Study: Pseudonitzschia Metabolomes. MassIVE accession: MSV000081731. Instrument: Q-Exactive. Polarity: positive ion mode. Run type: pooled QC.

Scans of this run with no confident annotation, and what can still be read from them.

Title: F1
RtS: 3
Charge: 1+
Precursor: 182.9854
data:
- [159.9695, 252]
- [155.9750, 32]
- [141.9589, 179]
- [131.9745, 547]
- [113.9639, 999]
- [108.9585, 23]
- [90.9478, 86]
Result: Reads as inorganic or metal-containing ion. Confidence 0.80.

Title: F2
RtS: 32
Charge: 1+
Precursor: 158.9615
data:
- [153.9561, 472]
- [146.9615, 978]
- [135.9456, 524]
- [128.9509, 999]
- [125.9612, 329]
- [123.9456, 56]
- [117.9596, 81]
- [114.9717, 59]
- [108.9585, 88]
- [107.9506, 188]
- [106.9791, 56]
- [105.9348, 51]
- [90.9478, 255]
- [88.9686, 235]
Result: Reads as inorganic or metal-containing ion. Confidence 0.80.

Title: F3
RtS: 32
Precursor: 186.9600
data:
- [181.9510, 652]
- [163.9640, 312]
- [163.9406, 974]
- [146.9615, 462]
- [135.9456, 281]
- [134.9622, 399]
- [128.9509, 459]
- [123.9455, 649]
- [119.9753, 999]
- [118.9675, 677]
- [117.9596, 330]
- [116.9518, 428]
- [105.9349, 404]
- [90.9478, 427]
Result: Reads as inorganic or metal-containing ion. Confidence 0.80.

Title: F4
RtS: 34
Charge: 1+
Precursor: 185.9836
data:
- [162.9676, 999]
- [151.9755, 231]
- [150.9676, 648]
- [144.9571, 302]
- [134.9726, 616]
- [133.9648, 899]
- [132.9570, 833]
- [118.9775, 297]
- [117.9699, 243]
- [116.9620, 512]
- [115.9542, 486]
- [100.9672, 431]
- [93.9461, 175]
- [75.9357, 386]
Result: Reads as inorganic or metal-containing ion. Confidence 0.80.

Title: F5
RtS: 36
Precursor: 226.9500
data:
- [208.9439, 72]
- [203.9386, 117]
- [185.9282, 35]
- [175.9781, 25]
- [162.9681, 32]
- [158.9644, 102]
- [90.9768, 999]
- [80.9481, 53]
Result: Reads as salt cluster ion (C3H3O6Na4+). Confidence 0.97.

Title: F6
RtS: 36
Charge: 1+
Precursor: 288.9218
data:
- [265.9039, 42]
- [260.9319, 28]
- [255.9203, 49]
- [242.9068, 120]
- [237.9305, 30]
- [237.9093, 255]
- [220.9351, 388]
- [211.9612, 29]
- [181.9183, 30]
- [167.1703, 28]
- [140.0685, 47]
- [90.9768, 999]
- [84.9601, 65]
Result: Reads as inorganic or metal-containing ion. Confidence 0.80.

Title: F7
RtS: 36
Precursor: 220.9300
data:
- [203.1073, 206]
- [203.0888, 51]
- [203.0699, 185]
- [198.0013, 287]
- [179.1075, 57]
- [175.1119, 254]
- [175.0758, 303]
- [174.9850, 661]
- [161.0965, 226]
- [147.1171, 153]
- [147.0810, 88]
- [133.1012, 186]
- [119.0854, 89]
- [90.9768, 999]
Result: Reads as inorganic or metal-containing ion. This scan alone may not settle the call. Confidence 0.78.

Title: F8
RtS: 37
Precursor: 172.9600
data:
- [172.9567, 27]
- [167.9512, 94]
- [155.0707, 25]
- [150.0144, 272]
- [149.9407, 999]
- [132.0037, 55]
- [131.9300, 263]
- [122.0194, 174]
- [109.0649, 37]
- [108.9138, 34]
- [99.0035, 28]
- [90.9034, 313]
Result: Reads as inorganic or metal-containing ion. Confidence 0.80.
